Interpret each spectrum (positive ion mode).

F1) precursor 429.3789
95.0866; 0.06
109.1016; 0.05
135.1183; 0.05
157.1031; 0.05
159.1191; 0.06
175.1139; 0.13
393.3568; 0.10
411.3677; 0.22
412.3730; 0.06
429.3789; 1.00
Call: [M+H]+ of C29H48O2; a weak lead is CCC(CCC(C)C1CCC2C3C(=O)C=C4CC(O)CCC4(C)C3CCC12C)C(C)C or something close to it. Class: Steroids and steroid derivatives. Estimated probability 0.51. Eluted at 9.4 min.
Peak assignments: m/z 95.0866 C7H11+; m/z 109.1016 C8H13+; m/z 135.1183 C10H15+; m/z 157.1031 C12H13+; m/z 175.1139 C12H15O+; m/z 393.3568 C29H45+ (loss of 2 H2O); m/z 411.3677 C29H47O+ (loss of H2O)
Structure candidates for C29H48O2 [M+H]+, most likely first: CCC(CCC(C)C1CCC2C3C(=O)C=C4CC(O)CCC4(C)C3CCC12C)C(C)C, p=0.35; CCC(CCC(C)C1CCC2C3C(C=O)=C4CC(O)CCC4(C)C3CCC12C)C(C)C, p=0.07; Stigmastane-3,6-dione, CCC(CCC(C)C1CCC2C3CC(=O)C4CC(=O)CCC4(C)C3CCC12C)C(C)C, p=0.05; something else, p=0.53

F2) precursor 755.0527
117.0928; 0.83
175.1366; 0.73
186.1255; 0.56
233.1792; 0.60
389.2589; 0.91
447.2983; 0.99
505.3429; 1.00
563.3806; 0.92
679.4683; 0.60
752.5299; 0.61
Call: By mass alone: 117.0928 C6H13O2+. Eluted at 9.4 min.

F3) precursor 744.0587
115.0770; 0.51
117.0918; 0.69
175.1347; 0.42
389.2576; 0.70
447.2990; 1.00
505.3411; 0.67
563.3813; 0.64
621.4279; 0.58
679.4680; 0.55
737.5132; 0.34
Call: No annotation. Eluted at 9.4 min.

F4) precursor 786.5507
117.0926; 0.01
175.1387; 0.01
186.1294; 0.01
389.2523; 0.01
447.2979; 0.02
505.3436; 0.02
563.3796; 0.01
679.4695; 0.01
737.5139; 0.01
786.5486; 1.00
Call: Tentatively the lipid PC O-36:6 (C44H78NO7P, [M+Na]+). Another ion of the same compound would help confirm this. Estimated probability 0.65. Eluted at 9.6 min.
Peak assignments: m/z 117.0926 C6H13O2+; m/z 186.1294 C13H16N+; m/z 786.5486 precursor

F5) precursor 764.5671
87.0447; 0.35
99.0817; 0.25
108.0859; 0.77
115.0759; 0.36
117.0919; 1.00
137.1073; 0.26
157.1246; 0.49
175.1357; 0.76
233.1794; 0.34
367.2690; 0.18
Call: Tentatively the lipid PC O-36:6 (C44H78NO7P, [M+H]+). This scan alone may not settle the call. Estimated probability 0.56. Eluted at 9.6 min.
Peak assignments: m/z 87.0447 C4H7O2+; m/z 99.0817 C6H11O+; m/z 115.0759 C6H11O2+; m/z 117.0919 C6H13O2+

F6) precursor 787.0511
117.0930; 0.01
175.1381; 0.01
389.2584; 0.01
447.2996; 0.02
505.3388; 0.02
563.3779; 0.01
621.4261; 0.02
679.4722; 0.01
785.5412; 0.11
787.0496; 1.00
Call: By mass alone: 117.0930 C6H13O2+. Eluted at 9.6 min.

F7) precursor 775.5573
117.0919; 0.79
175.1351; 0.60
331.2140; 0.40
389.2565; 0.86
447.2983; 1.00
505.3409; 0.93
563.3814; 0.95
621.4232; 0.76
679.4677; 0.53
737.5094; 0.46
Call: No confident match or formula. Eluted at 9.6 min.

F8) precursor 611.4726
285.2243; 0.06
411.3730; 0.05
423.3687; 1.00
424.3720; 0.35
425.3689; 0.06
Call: Ion formula probably C39H63O5+. This scan alone may not settle the call. Much of the strong signal is not assigned to this ion. Eluted at 9.7 min.

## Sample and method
Source: Homo sapiens
Instrument: maXis
Preparation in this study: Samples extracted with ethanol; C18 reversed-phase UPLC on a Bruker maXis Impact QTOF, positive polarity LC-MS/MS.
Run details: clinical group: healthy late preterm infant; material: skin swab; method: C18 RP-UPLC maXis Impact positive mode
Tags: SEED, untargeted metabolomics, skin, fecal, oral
